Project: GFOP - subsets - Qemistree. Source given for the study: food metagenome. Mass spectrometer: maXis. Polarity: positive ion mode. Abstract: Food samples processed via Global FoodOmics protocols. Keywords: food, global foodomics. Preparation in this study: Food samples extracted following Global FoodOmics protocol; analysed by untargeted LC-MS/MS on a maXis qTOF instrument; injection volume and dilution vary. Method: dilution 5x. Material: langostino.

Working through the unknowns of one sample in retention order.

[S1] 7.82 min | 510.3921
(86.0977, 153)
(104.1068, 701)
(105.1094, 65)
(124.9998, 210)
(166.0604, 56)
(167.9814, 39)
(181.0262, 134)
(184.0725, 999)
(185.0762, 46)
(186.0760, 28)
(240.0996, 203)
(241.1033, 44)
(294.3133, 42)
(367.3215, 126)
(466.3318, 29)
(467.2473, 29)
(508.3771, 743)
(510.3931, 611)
C26H57NO6P+; most likely C26H56NO6P as [M+H]+. No structure assigned. Likely class: Glycerophospholipids. Estimated probability 0.98.
Fragment ions: m/z 104.1068 C5H14NO+; m/z 124.9998 C2H6O4P+; m/z 181.0262 C5H10O5P+; m/z 240.0996 C8H19NO5P+; m/z 367.3215 C23H43O3+; m/z 510.3931 C26H57NO6P+ (precursor)

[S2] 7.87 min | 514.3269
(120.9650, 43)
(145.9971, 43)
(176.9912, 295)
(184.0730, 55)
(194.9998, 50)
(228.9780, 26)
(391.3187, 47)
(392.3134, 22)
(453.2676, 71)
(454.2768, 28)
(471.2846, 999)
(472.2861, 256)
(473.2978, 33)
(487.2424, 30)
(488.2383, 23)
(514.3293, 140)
Tentatively the lipid LPE O-20:2 (C25H50NO6P, [M+Na]+). Estimated probability 0.69.
Fragment ions: m/z 145.9971 C2H6NNaO3P+; m/z 391.3187 C23H44NaO3+; m/z 471.2846 C23H45NaO6P+ (C2H5N lost); m/z 514.3293 C25H50NNaO6P+ (precursor)

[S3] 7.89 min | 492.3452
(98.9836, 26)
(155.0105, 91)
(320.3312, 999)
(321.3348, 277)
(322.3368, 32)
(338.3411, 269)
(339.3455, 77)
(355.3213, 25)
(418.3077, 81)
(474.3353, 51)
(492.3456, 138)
Likely the lipid LPE O-20:2 (C25H50NO6P, [M+H]+). Estimated probability 0.88.
Fragment ions: m/z 155.0105 C3H8O5P+; m/z 320.3312 C22H42N+; m/z 338.3411 C22H44NO+; m/z 418.3077 C22H45NO4P+ (C3H6O2 lost); m/z 474.3353 C25H49NO5P+ (H2O lost); m/z 492.3456 C25H51NO6P+ (precursor)

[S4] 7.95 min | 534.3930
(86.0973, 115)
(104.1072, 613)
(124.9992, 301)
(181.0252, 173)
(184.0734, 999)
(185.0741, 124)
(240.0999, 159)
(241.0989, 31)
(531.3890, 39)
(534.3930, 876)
C28H57NO6P+; most likely C28H56NO6P as [M+H]+. No structure assigned. Likely class: Glycerophospholipids. Estimated probability 0.94.
Fragment ions: m/z 86.0973 C5H12N+; m/z 104.1072 C5H14NO+; m/z 124.9992 C2H6O4P+; m/z 181.0252 C5H10O5P+; m/z 240.0999 C8H19NO5P+; m/z 534.3930 C28H57NO6P+ (precursor)

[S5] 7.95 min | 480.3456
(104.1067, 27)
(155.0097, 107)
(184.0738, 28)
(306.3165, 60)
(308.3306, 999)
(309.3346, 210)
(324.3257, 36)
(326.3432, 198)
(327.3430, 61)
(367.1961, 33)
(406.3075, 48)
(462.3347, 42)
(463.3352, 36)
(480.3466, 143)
C24H51NO6P+; most likely C24H50NO6P as [M+H]+. No structure assigned. Likely class: Glycerophospholipids. Estimated probability 0.97.
Fragment ions: m/z 155.0097 C3H8O5P+; m/z 306.3165 C21H40N+; m/z 308.3306 C21H42N+; m/z 326.3432 C21H44NO+; m/z 406.3075 C21H45NO4P+ (C3H6O2 lost); m/z 462.3347 C24H49NO5P+ (H2O lost); m/z 480.3466 C24H51NO6P+ (precursor)
Ranked candidates: CCCCCCCCCCCCCCC=CC(C[N+](C)(C)C)OP(=O)(O)OCC(O)CO as [M+H]+ (5%); CCCCCCCCC=CCCCCCCCCCNCCOP(=O)(O)OCC(O)CO as [M+H]+ (in silico) (5%); other (90%)

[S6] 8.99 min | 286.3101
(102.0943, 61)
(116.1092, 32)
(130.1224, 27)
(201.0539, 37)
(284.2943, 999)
Composition C18H40NO+; not identified further.

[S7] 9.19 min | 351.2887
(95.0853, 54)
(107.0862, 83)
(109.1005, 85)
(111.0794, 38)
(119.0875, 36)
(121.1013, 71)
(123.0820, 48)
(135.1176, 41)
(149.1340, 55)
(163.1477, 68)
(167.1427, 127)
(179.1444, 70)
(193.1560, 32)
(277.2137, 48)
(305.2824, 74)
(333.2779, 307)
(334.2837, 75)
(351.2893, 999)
[M+H]+ of C22H38O3; a weak lead is 3,4-Dimethyl-5-pentyl-2-furanundecanoic acid, CCCCCc1oc(CCCCCCCCCCC(=O)O)c(C)c1C or something close to it. Estimated probability 0.52.
Fragment ions: m/z 95.0853 C7H11+; m/z 107.0862 C8H11+; m/z 109.1005 C8H13+; m/z 121.1013 C9H13+; m/z 135.1176 C10H15+; m/z 163.1477 C12H19+; m/z 167.1427 C11H19O+; m/z 305.2824 C21H37O+ (CH2O2 lost); m/z 333.2779 C22H37O2+ (H2O lost); m/z 351.2893 C22H39O3+ (precursor)
Ranked candidates for C22H38O3 [M+H]+: 3,4-Dimethyl-5-pentyl-2-furanundecanoic acid, CCCCCc1oc(CCCCCCCCCCC(=O)O)c(C)c1C (41%); 11-(5-hexyl-4-methylfuran-2-yl)undecanoic acid, CCCCCCc1oc(CCCCCCCCCCC(=O)O)cc1C (4%); other (55%)

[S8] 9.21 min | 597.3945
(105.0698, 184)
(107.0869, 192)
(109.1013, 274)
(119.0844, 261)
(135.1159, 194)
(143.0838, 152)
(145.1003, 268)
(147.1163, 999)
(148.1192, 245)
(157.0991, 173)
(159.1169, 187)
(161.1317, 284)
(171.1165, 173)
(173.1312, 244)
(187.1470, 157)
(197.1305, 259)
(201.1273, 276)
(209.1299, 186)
Fragments with one fitting formula: 171.1165 C13H15+, 161.1317 C12H17+, 159.1169 C12H15+, 147.1163 C11H15+, 109.1013 C8H13+, 105.0698 C8H9+.

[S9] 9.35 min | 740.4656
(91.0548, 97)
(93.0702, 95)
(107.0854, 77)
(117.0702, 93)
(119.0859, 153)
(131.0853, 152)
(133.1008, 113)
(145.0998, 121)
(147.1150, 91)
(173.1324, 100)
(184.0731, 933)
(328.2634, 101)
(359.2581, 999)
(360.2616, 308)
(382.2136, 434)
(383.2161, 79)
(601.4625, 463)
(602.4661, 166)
Fragments with one fitting formula: 173.1324 C13H17+, 133.1008 C10H13+, 131.0853 C10H11+, 119.0859 C9H11+, 117.0702 C9H9+, 107.0854 C8H11+, 93.0702 C7H9+, 91.0548 C7H7+.

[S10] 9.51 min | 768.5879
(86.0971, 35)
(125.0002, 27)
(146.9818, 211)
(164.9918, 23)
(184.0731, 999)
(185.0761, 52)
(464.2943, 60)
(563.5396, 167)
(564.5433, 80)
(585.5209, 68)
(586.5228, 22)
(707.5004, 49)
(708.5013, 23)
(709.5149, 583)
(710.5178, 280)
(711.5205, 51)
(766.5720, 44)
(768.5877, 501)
Tentative composition C44H83NO7P+. Likely class: Glycerophospholipids. This ion alone may not settle the call. Estimated probability 0.69.
Fragment ions: m/z 563.5396 C37H71O3+; m/z 709.5149 C41H74O7P+ (C3H9N lost); m/z 768.5877 C44H83NO7P+ (precursor)

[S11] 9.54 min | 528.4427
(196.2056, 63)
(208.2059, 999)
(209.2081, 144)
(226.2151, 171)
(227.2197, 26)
Likely the lipid Cer 34:6;O2 (C34H57NO3, [M+H]+). Estimated probability 0.72.
Fragment ions: m/z 196.2056 C13H26N+; m/z 208.2059 C14H26N+

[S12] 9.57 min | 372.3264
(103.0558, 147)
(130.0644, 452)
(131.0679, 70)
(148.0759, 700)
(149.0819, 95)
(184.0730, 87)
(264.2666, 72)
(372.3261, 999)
Candidate ion formulas, none certain: C25H42NO+ (50% of fragment height). If right, neutral C25H41NO, [M+H]+. Under C25H42NO+: peaks explained: 148.0759 C9H10NO+, 130.0644 C9H8N+.

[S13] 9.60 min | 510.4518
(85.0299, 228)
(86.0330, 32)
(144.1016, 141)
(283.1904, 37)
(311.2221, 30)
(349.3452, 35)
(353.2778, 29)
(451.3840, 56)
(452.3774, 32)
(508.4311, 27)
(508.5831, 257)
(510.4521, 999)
Composition C31H60NO4+; not identified further. This scan alone may not settle the call.

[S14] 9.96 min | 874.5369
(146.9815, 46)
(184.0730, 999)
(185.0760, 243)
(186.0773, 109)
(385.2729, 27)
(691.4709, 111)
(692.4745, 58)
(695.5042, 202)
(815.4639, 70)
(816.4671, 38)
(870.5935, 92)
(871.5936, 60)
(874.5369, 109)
Composition C50H78NNaO8P+; not identified further. Likely class: Glycerophospholipids. This scan alone may not settle the call. Estimated probability 0.95.
Fragment ions: m/z 146.9815 C2H5NaO4P+; m/z 815.4639 C47H69NaO8P+ (C3H9N lost); m/z 874.5369 C50H78NNaO8P+ (precursor)

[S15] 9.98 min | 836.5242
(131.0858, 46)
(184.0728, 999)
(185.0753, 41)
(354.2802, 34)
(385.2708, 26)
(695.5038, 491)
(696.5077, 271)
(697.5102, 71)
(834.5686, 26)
Tentative composition C49H75NO8P+. Likely class: Glycerophospholipids. Estimated probability 0.59.
Fragment ions: m/z 131.0858 C10H11+; m/z 695.5038 C47H67O4+

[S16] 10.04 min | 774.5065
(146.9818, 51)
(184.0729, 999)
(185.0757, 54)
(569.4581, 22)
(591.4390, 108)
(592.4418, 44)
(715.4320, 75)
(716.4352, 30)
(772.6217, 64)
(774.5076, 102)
Tentative composition C42H74NNaO8P+. Likely class: Glycerophospholipids. This scan alone may not settle the call. Estimated probability 0.89.
Fragment ions: m/z 146.9818 C2H5NaO4P+; m/z 715.4320 C39H65NaO8P+ (C3H9N lost); m/z 774.5076 C42H74NNaO8P+ (precursor)

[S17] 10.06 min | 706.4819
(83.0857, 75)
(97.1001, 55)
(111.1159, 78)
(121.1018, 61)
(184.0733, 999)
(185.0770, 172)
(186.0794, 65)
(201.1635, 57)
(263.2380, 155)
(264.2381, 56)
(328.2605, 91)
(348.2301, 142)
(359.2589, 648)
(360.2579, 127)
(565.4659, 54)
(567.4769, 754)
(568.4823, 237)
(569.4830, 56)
Tentative composition C40H69NO7P+. Likely class: Glycerophospholipids. Estimated probability 0.84.
Fragment ions: m/z 83.0857 C6H11+; m/z 111.1159 C8H15+; m/z 121.1018 C9H13+; m/z 201.1635 C15H21+; m/z 263.2380 C18H31O+; m/z 348.2301 C17H35NO4P+; m/z 359.2589 C23H35O3+; m/z 567.4769 C38H63O3+

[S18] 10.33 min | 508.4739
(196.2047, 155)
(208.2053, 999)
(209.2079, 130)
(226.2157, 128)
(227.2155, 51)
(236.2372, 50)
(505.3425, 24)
Tentatively the lipid Cer 32:2;O2 (C32H61NO3, [M+H]+). Estimated probability 0.59.
Fragment ions: m/z 208.2053 C14H26N+; m/z 226.2157 C14H28NO+; m/z 236.2372 C16H30N+

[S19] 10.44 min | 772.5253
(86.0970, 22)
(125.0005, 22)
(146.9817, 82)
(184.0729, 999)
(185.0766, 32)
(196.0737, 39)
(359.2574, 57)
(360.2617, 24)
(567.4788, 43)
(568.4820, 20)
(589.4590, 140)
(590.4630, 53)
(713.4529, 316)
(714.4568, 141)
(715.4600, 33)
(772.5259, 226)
Tentative composition C43H76NNaO7P+. Likely class: Glycerophospholipids. Estimated probability 0.77.
Fragment ions: m/z 146.9817 C2H5NaO4P+; m/z 359.2574 C23H35O3+; m/z 567.4788 C38H63O3+; m/z 713.4529 C40H67NaO7P+ (C3H9N lost); m/z 772.5259 C43H76NNaO7P+ (precursor)

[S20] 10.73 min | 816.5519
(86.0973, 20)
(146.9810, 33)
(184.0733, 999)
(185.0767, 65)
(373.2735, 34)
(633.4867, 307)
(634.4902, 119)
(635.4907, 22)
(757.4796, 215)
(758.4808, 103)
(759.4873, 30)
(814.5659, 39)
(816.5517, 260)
Tentative composition C47H79NO8P+.
Fragment ions: m/z 757.4796 C44H70O8P+ (C3H9N lost); m/z 816.5517 C47H79NO8P+ (precursor)

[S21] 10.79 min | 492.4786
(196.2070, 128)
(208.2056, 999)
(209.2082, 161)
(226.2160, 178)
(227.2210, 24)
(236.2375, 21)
Likely the lipid Cer 32:1;O2 (C32H63NO3, [M+H-H2O]+). Estimated probability 0.75.
Fragment ions: m/z 208.2056 C14H26N+; m/z 226.2160 C14H28NO+

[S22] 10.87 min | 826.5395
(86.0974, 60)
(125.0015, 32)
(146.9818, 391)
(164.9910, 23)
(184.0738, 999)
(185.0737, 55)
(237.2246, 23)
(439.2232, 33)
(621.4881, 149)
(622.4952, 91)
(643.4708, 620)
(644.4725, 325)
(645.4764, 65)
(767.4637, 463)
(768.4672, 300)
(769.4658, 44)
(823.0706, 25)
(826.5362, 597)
Tentative composition C46H78NNaO8P+. This ion alone may not settle the call. Estimated probability 0.75.
Fragment ions: m/z 146.9818 C2H5NaO4P+; m/z 767.4637 C43H69NaO8P+ (C3H9N lost); m/z 768.4672 C43H70NaO8P+•; m/z 826.5362 C46H78NNaO8P+ (precursor)

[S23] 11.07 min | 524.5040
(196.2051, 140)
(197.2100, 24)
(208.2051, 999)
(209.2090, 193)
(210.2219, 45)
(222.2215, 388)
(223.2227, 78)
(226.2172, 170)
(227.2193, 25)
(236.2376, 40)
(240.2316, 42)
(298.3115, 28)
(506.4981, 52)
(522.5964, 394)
Tentatively the lipid Cer 33:1;O2 (C33H65NO3, [M+H]+). Estimated probability 0.69.
Fragment ions: m/z 196.2051 C13H26N+; m/z 208.2051 C14H26N+; m/z 210.2219 C14H28N+; m/z 222.2215 C15H28N+; m/z 226.2172 C14H28NO+; m/z 236.2376 C16H30N+; m/z 240.2316 C15H30NO+

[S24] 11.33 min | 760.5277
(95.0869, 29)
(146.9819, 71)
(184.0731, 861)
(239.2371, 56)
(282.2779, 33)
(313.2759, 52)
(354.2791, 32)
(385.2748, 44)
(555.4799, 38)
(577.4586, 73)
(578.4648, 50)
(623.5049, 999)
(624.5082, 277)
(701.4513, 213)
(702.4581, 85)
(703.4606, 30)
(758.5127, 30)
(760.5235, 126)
Likely the lipid PC O-34:5 (C42H76NO7P, [M+Na]+). This scan alone may not settle the call. Estimated probability 0.73.
Fragment ions: m/z 146.9819 C2H5NaO4P+; m/z 239.2371 C16H31O+; m/z 385.2748 C25H37O3+; m/z 578.4648 C33H66NNaO3P+; m/z 623.5049 C41H67O4+; m/z 701.4513 C39H67NaO7P+ (C3H9N lost); m/z 760.5235 C42H76NNaO7P+ (precursor)

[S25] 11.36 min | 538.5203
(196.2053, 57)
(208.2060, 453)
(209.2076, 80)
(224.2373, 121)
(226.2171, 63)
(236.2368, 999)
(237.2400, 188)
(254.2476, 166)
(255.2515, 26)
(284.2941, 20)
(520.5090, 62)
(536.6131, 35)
Likely the lipid Cer 34:1;O2 (C34H67NO3, [M+H]+). This scan alone may not settle the call. Estimated probability 0.72.
Fragment ions: m/z 196.2053 C13H26N+; m/z 208.2060 C14H26N+; m/z 224.2373 C15H30N+; m/z 226.2171 C14H28NO+; m/z 236.2368 C16H30N+; m/z 254.2476 C16H32NO+; m/z 520.5090 C34H66NO2+ (H2O lost)
